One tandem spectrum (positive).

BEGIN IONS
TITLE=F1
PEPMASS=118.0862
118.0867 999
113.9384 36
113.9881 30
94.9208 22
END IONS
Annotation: Tentative composition C5H12NO2+. RT 550 s.

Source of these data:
Acquired on: maXis 4G
Study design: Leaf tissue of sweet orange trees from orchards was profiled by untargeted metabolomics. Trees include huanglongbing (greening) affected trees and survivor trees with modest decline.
Run type: blank
Method: maXis 4G LC-MS
Dataset: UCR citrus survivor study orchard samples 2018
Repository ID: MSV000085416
